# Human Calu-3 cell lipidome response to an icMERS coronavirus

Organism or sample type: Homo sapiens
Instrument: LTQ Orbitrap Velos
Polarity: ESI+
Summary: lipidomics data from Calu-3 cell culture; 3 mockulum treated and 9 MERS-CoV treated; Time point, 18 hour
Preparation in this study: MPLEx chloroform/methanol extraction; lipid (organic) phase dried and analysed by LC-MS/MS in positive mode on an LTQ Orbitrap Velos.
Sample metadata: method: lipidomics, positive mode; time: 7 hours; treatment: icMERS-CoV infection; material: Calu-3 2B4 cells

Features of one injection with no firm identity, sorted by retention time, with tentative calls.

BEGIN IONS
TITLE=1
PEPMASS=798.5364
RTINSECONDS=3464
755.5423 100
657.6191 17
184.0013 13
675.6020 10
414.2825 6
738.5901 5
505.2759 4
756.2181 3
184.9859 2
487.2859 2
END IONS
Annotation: Tentative composition C45H78NNaO7P+. This scan alone may not settle the call.

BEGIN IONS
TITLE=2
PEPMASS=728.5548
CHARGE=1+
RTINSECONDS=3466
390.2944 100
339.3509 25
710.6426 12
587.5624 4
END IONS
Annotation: Tentative composition C41H79NO7P+. This scan alone may not settle the call.

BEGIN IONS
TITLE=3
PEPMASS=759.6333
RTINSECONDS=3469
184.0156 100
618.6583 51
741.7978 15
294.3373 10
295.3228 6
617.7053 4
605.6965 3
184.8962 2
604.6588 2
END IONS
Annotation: Probably SM 38:1;O2, C43H87N2O6P, as [M+H]+. (p = 0.72).
Peak assignments: 184.0156 C7H7NO3P+

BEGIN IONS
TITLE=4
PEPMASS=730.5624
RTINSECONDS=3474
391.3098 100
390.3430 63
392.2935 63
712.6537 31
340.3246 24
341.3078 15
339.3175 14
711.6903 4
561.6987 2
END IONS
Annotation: Tentative composition C41H79NO7P+. The selected precursor is its M+2 isotope peak.

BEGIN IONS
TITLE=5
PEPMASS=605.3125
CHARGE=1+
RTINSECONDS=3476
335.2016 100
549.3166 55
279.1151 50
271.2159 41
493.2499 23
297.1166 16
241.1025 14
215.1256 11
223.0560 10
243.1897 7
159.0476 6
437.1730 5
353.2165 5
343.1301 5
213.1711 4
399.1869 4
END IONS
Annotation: Likely Bis (2,4-di-tert-butylphenyl) pentaerythritol diphosphite, CC(C)(C)c1ccc(OP2OCC3(CO2)COP(Oc2ccc(C(C)(C)C)cc2C(C)(C)C)OC3)c(C(C)(C)C)c1 (C33H50O6P2, [M+H]+). This scan alone may not settle the call. (p = 0.73).
Peak assignments: 279.1151 C15H20O3P+ | 335.2016 C23H27O2+
Structure candidates for C33H50O6P2 [M+H]+, most likely first: Bis (2,4-di-tert-butylphenyl) pentaerythritol diphosphite, CC(C)(C)c1ccc(OP2OCC3(CO2)COP(Oc2ccc(C(C)(C)C)cc2C(C)(C)C)OC3)c(C(C)(C)C)c1 73% | not listed 27%

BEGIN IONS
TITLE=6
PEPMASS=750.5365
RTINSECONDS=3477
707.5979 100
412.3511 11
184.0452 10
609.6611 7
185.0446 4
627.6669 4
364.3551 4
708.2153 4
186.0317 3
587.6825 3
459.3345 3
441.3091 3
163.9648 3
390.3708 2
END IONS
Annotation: Tentative composition C41H78NNaO7P+. This scan alone may not settle the call. Some main peaks are unassigned, so the spectrum may be mixed.

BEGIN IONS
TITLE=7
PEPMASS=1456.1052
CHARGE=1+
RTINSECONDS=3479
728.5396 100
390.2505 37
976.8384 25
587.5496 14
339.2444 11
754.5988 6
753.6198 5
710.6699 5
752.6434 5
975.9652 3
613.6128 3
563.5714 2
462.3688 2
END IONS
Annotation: Tentative composition C82H157N2O14P2+. Another ion of the same compound would help confirm this. Some main peaks are unassigned, so the spectrum may be mixed.

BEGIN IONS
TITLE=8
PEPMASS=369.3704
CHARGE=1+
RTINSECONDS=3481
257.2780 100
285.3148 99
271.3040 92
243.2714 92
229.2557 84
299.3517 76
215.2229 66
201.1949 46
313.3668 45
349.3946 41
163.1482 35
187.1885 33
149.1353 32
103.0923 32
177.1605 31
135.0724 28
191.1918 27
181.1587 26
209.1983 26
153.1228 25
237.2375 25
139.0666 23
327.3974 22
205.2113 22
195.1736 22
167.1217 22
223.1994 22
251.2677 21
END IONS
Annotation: Tentative composition C24H49O2+. This scan alone may not settle the call. Some main peaks are unassigned, so the spectrum may be mixed.

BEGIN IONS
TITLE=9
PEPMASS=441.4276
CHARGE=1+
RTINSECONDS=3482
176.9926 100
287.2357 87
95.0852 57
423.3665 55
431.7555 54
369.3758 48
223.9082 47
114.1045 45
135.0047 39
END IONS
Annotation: Tentative composition C28H57O3+. Another ion of the same compound would help confirm this.

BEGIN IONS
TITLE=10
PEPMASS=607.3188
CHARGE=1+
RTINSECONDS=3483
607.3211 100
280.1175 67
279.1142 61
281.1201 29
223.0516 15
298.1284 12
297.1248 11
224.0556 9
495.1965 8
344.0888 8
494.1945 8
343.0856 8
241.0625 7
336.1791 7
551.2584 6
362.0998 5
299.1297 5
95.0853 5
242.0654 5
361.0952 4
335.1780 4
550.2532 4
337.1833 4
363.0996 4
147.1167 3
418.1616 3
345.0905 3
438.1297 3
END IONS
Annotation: Tentative composition C33H51O6P2+. The selected precursor is its M+2 isotope peak.

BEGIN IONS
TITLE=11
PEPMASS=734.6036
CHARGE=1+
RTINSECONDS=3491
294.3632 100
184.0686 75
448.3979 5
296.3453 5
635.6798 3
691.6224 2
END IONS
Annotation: Tentative composition C41H85NO7P+. Some main peaks are unassigned, so the spectrum may be mixed.

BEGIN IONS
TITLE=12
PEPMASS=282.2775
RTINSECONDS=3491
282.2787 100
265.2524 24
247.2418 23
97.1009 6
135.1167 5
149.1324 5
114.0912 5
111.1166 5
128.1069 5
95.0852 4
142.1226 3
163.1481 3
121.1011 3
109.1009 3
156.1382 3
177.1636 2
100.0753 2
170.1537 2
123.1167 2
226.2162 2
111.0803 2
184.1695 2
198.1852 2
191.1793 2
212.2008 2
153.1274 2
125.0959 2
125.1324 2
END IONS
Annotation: Tentatively the lipid FA 18:1 amide (C18H35NO, [M+H]+). (p = 0.61).
Peak assignments: 95.0852 C7H11+ | 97.1009 C7H13+ | 100.0753 C5H10NO+ | 109.1009 C8H13+ | 111.0803 C7H11O+ | 111.1166 C8H15+ | 114.0912 C6H12NO+ | 121.1011 C9H13+ | 123.1167 C9H15+ | 125.0959 C8H13O+ | 125.1324 C9H17+ | 128.1069 C7H14NO+ | 135.1167 C10H15+ | 142.1226 C8H16NO+ | 149.1324 C11H17+ | 153.1274 C10H17O+ | 156.1382 C9H18NO+ | 170.1537 C10H20NO+ | 184.1695 C11H22NO+ (loss of C7H14) | 198.1852 C12H24NO+ (loss of C6H12) | 212.2008 C13H26NO+ (loss of C5H10) | 226.2162 C14H28NO+ (loss of C4H8) | 247.2418 C18H31+ (loss of H2O + NH3) | 265.2524 C18H33O+ (loss of NH3) | 282.2787 C18H36NO+ precursor

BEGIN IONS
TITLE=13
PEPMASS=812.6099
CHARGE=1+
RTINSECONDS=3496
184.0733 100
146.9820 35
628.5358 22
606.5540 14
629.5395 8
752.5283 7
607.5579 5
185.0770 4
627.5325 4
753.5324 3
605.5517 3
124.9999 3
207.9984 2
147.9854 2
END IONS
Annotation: Tentatively the lipid PC 38:3 (C46H86NO8P, [M+H]+). This scan alone may not settle the call. (p = 0.54).
Peak assignments: 184.0733 C5H15NO4P+

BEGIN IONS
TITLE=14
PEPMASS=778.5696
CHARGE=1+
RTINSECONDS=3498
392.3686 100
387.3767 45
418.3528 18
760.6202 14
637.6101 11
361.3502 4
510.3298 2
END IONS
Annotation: Tentative composition C45H81NO7P+.

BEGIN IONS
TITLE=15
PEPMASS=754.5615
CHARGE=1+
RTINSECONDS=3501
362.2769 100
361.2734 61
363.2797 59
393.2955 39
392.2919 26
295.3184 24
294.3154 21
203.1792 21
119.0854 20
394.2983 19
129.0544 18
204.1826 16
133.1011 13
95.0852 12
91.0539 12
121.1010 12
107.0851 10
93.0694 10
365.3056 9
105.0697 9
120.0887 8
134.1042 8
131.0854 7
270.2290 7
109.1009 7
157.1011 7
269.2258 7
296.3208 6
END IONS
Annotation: By mass alone: 157.1011 C12H13+, 133.1011 C10H13+, 131.0854 C10H11+, 129.0544 C6H9O3+, 121.1010 C9H13+, 119.0854 C9H11+, 109.1009 C8H13+, 107.0851 C8H11+, 105.0697 C8H9+, 95.0852 C7H11+, 93.0694 C7H9+, 91.0539 C7H7+. Formula: undetermined. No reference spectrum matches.

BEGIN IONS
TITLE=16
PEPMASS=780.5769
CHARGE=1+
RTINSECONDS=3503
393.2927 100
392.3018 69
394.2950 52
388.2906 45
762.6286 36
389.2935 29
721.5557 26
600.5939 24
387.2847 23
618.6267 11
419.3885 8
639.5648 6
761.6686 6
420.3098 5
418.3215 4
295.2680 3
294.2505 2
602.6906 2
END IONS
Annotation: Tentative composition C45H81NO7P+. The selected precursor is its M+2 isotope peak.

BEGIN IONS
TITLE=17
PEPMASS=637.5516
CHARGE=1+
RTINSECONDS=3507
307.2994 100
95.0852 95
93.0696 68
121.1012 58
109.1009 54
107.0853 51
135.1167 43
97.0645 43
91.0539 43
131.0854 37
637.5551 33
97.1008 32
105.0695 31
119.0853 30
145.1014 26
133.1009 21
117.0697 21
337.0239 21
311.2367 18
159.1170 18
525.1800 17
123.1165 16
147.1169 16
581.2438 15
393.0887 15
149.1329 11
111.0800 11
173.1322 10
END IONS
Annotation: Tentative composition C43H73O3+.
Peak assignments: 91.0539 C7H7+ | 93.0696 C7H9+ | 95.0852 C7H11+ | 97.0645 C6H9O+ | 97.1008 C7H13+ | 105.0695 C8H9+ | 107.0853 C8H11+ | 109.1009 C8H13+ | 111.0800 C7H11O+ | 117.0697 C9H9+ | 119.0853 C9H11+ | 121.1012 C9H13+ | 123.1165 C9H15+ | 131.0854 C10H11+ | 133.1009 C10H13+ | 135.1167 C10H15+ | 145.1014 C11H13+ | 147.1169 C11H15+ | 149.1329 C11H17+ | 159.1170 C12H15+ | 173.1322 C13H17+ | 307.2994 C21H39O+ | 311.2367 C22H31O+ | 637.5551 C43H73O3+ precursor

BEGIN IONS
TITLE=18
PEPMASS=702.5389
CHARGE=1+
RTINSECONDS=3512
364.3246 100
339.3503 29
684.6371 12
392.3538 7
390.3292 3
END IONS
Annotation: Tentative composition C39H77NO7P+. Class: Glycerophospholipids. This scan alone may not settle the call. (p = 0.82)

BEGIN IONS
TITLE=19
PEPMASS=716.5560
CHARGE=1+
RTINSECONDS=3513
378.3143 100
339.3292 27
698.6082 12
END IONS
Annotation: Likely formula C40H78NO7P ([M+H]+, ion C40H79NO7P+). This scan alone may not settle the call. (p = 0.93)
